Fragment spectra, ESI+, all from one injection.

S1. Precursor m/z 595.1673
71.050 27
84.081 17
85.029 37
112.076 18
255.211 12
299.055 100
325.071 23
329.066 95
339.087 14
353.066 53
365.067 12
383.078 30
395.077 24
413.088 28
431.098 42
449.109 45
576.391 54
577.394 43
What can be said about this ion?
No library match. Formula: undetermined. Neutral losses: C6H10O4 to 449.109. Fragments with one fitting formula: 85.029 C4H5O2+, 84.081 C5H10N+, 71.050 C4H7O+. Often a marker: 84.081 (lysine or pipecolate immonium); isomers are possible. RT = 8.3 min

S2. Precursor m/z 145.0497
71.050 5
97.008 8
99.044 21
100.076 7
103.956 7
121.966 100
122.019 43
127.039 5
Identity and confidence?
Composition C6H9O4+; not identified further. Much of the strong signal is not assigned to this ion. RT = 8.9 min

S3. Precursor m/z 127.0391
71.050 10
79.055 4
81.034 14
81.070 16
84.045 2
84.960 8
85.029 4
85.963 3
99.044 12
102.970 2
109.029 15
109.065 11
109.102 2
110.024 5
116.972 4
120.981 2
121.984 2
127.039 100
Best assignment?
Composition C6H7O3+; not identified further. A better scan would help confirm this. RT = 8.7 min

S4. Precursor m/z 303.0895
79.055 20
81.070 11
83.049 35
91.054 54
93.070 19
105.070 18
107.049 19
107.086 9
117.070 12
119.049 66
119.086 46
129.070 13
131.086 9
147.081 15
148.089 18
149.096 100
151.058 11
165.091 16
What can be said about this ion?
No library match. Tentative formulas, best first: C13H19O6S+ (score 0.79, explains 100%); C16H16ClN2O2+ (score 0.18, explains 96%). Top candidate: [M+H]+ of C13H18O6S. If C13H19O6S+: assigned ions: 165.091 C10H13O2+, 151.058 C9H11S+, 149.096 C10H13O+, 147.081 C10H11O+, 131.086 C10H11+, 129.070 C10H9+, 119.086 C9H11+, 119.049 C8H7O+, 117.070 C9H9+, 107.086 C8H11+, 107.049 C7H7O+, 105.070 C8H9+, 93.070 C7H9+, 91.054 C7H7+, 83.049 C5H7O+, 81.070 C6H9+, 79.055 C6H7+. RT = 8.6 min

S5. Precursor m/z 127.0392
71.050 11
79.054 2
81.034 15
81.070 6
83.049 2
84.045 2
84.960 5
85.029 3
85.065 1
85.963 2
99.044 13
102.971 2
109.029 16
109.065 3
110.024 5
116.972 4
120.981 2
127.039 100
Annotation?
Composition C6H7O3+; not identified further. A better scan would help confirm this. Confidence 0.98. RT = 8.4 min.
Peaks:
71.050 = C4H7O+
81.034 = C5H5O+
83.049 = C5H7O+
85.029 = C4H5O2+
99.044 = C5H7O2+
109.029 = C6H5O2+
127.039 = C6H7O3+ precursor

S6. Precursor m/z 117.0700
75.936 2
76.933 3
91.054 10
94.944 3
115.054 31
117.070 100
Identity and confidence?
Composition C9H9+; not identified further. RT = 8.9 min

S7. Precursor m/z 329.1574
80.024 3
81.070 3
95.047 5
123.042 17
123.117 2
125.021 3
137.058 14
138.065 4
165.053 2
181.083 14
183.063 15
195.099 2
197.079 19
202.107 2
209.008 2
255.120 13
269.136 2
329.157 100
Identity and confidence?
Ion C14H26NaO7+, likely [M+Na]+ of C14H26O7; structure open. Confidence 0.81. RT = 8.8 min.
Peaks:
81.070 = C6H9+
95.047 = C4H8NaO+
123.042 = C5H8NaO2+
123.117 = C9H15+
125.021 = C4H6NaO3+
137.058 = C6H10NaO2+
165.053 = C7H10NaO3+
181.083 = C8H14NaO3+
183.063 = C7H12NaO4+
195.099 = C9H16NaO3+
197.079 = C8H14NaO4+
255.120 = C11H20NaO5+
269.136 = C12H22NaO5+
329.157 = C14H26NaO7+ precursor

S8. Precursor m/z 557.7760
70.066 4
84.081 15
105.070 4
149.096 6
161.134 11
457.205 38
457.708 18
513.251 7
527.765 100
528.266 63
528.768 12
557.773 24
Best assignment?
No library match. Formula: undetermined. Neutral losses: CH2O to 527.765. Fragments with one fitting formula: 161.134 C12H17+, 149.096 C10H13O+, 84.081 C5H10N+. RT = 8.6 min

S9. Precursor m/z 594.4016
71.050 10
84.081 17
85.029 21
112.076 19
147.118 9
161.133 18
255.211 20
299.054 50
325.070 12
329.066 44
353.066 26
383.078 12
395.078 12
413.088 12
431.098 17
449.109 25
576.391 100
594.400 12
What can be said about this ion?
Ion C33H56NO8+, likely [M+H]+ of C33H55NO8; structure open. RT = 8.3 min

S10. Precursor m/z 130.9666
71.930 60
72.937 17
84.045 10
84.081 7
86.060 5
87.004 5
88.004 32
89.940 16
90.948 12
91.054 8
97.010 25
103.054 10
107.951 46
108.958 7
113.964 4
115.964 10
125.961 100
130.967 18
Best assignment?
Likely inorganic or metal-containing ion. Confidence 0.80. RT = 8.7 min

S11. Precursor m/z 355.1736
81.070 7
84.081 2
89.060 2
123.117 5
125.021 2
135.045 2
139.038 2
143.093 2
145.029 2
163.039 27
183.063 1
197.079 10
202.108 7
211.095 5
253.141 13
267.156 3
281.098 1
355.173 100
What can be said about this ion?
Ion C16H28NaO7+, likely [M+Na]+ of C16H28O7; structure open. A better scan would help confirm this. Confidence 0.80. RT = 8.5 min.
Peaks:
81.070 = C6H9+
89.060 = C4H9O2+
123.117 = C9H15+
125.021 = C4H6NaO3+
135.045 = C8H7O2+
145.029 = C9H5O2+
163.039 = C9H7O3+
183.063 = C7H12NaO4+
197.079 = C8H14NaO4+
211.095 = C9H16NaO4+
253.141 = C12H22NaO4+
267.156 = C13H24NaO4+
355.173 = C16H28NaO7+ precursor

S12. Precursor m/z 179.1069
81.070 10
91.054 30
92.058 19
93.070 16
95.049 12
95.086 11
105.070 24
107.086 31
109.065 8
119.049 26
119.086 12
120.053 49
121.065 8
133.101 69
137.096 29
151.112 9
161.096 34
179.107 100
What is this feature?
Ion C11H15O2+, likely [M+H]+ of C11H14O2; structure open. Confidence 0.75. RT = 8.8 min.
Structure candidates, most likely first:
Loliolide, CC1(C)CC(O)CC2(C)OC(=O)C=C12 as [M+H-H2O]+: 0.19
4a,7-dimethyl-6,8a-dihydro-5H-chromen-2-one, CC1=CC2OC(=O)C=CC2(C)CC1 as [M+H]+: 0.04
none of these: 0.77
Peaks:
81.070 = C6H9+
91.054 = C7H7+
93.070 = C7H9+
95.049 = C6H7O+
95.086 = C7H11+
105.070 = C8H9+
107.086 = C8H11+
109.065 = C7H9O+
119.049 = C8H7O+
119.086 = C9H11+
121.065 = C8H9O+
133.101 = C10H13+
137.096 = C9H13O+
151.112 = C10H15O+
161.096 = C11H13O+
179.107 = C11H15O2+ precursor

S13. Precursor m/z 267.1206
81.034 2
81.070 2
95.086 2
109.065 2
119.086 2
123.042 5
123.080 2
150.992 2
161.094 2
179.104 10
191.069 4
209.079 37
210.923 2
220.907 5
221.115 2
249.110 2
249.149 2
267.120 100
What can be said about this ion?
Ion C12H20NaO5+, likely [M+Na]+ of C12H20O5; structure open. Confidence 0.87. RT = 8.3 min.
Peaks:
81.034 = C5H5O+
81.070 = C6H9+
95.086 = C7H11+
109.065 = C7H9O+
119.086 = C9H11+
123.042 = C5H8NaO2+
123.080 = C8H11O+
161.094 = C9H14NaO+
179.104 = C9H16NaO2+
191.069 = C9H12NaO3+
209.079 = C9H14NaO4+
221.115 = C11H18NaO3+
249.110 = C12H18NaO4+
267.120 = C12H20NaO5+ precursor

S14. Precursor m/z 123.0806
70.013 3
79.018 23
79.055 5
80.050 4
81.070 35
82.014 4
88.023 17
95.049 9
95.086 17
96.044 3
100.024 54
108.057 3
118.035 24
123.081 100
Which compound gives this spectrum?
Ion C8H11O+, likely [M+H]+ of C8H10O; structure open. RT = 8.4 min

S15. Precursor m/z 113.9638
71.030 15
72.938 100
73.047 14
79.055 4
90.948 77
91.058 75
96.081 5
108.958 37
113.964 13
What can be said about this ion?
Likely iron adduct ion: FeC2H4NO+. Confidence 0.97. RT = 8.6 min

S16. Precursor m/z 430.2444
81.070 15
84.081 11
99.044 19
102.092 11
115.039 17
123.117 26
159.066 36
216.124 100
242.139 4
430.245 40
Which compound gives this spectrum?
Likely COC(=O)CCC(=O)OCCN1C(C)(C)CC(OC(=O)CCC(=O)OC)CC1(C)C (C21H35NO8, [M+H]+). Class: Carboxylic acids and derivatives. Confidence 0.78. RT = 8.3 min.
Structure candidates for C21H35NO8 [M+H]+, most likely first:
COC(=O)CCC(=O)OCCN1C(C)(C)CC(OC(=O)CCC(=O)OC)CC1(C)C: 0.78
none of these: 0.22
Peaks:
81.070 = C6H9+
84.081 = C5H10N+ tetrahydropyridinium (piperidine type)
99.044 = C5H7O2+
102.092 = C5H12NO+
115.039 = C5H7O3+ (piece *C(=O)CCC(=O)OC)
123.117 = C9H15+
159.066 = C7H11O4+ (piece *CCOC(=O)CCC(=O)OC)
216.124 = C10H18NO4+
242.139 = C12H20NO4+
430.245 = C21H36NO8+ precursor

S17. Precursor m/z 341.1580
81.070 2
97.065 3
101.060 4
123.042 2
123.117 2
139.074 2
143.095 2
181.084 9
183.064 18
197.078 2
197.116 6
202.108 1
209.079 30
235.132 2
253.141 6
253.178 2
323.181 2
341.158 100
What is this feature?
Best ion formula, uncertain: C15H26NaO7+. Confidence 0.60. RT = 8.9 min.
Peaks:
81.070 = C6H9+
97.065 = C6H9O+
101.060 = C5H9O2+
123.042 = C5H8NaO2+
123.117 = C9H15+
139.074 = C6H12NaO2+
181.084 = C8H14NaO3+
183.064 = C7H12NaO4+
197.078 = C8H14NaO4+
197.116 = C9H18NaO3+
209.079 = C9H14NaO4+
253.141 = C12H22NaO4+
253.178 = C13H26NaO3+
341.158 = C15H26NaO7+ precursor

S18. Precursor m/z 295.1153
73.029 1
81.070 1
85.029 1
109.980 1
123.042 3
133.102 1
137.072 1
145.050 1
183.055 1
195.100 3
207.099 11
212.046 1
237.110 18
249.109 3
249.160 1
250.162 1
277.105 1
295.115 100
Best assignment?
Ion C13H20NaO6+, likely [M+Na]+ of C13H20O6; structure open. Confidence 0.84. RT = 8.4 min.
Peaks:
73.029 = C3H5O2+
81.070 = C6H9+
85.029 = C4H5O2+
123.042 = C5H8NaO2+
133.102 = C10H13+
145.050 = C6H9O4+
195.100 = C9H16NaO3+
207.099 = C10H16NaO3+
237.110 = C11H18NaO4+
249.109 = C12H18NaO4+
277.105 = C13H18NaO5+
295.115 = C13H20NaO6+ precursor

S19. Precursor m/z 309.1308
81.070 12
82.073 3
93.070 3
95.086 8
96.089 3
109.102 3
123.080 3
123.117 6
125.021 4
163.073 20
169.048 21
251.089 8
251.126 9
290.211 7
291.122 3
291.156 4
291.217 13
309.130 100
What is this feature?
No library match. Formula: undetermined. Neutral losses: H2O to 291.122, C6H10O4 to 163.073. Fragments with one fitting formula: 123.117 C9H15+, 109.102 C8H13+, 95.086 C7H11+, 93.070 C7H9+, 81.070 C6H9+. RT = 8.8 min

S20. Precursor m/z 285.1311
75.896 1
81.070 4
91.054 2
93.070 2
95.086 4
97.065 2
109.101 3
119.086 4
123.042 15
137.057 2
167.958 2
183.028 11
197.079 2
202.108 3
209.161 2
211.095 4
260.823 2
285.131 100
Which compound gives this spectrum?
Best ion formula, uncertain: C12H22NaO6+. Confidence 0.55. RT = 8.8 min.
Peaks:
81.070 = C6H9+
91.054 = C7H7+
93.070 = C7H9+
95.086 = C7H11+
97.065 = C6H9O+
109.101 = C8H13+
119.086 = C9H11+
123.042 = C5H8NaO2+
137.057 = C6H10NaO2+
197.079 = C8H14NaO4+
211.095 = C9H16NaO4+
285.131 = C12H22NaO6+ precursor

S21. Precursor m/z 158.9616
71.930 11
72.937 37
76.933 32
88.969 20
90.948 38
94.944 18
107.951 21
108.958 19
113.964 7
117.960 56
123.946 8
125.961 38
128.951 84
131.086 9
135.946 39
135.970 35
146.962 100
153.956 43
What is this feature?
Likely inorganic or metal-containing ion. Confidence 0.80. RT = 8.5 min

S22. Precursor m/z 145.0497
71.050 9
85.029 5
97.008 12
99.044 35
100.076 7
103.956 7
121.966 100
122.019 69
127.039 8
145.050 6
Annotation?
Composition C6H9O4+; not identified further. Much of the strong signal is not assigned to this ion. RT = 8.3 min

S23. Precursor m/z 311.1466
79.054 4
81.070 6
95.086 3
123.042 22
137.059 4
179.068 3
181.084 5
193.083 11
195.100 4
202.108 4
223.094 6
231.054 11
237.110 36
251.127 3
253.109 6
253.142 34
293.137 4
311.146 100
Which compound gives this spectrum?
Ion C14H24NaO6+, likely [M+Na]+ of C14H24O6; structure open. Confidence 0.85. RT = 8.7 min.
Peaks:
79.054 = C6H7+
81.070 = C6H9+
95.086 = C7H11+
123.042 = C5H8NaO2+
179.068 = C8H12NaO3+
181.084 = C8H14NaO3+
193.083 = C9H14NaO3+
195.100 = C9H16NaO3+
223.094 = C10H16NaO4+
237.110 = C11H18NaO4+
251.127 = C12H20NaO4+
253.142 = C12H22NaO4+
293.137 = C14H22NaO5+
311.146 = C14H24NaO6+ precursor

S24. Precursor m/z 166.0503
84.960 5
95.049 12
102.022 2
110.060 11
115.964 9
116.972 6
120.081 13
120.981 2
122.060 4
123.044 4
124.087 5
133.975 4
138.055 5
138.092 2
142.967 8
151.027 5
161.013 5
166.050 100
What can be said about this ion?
Composition C8H8NO3+; not identified further. RT = 8.7 min

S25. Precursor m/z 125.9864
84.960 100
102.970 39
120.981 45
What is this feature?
Likely calcium adduct ion: CaC3H4NO2+. Confidence 0.65. RT = 8.9 min

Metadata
Species named by the depositors: Solanum lycopersicum
Acquired on: Q Exactive
Preparation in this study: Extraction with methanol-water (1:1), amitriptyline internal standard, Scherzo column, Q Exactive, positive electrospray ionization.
This injection: method: Scherzo column, positive ESI, Q Exactive; extract: methanol-water (1:1); material: soil
Project: Tomato Endophyte Positive Mode
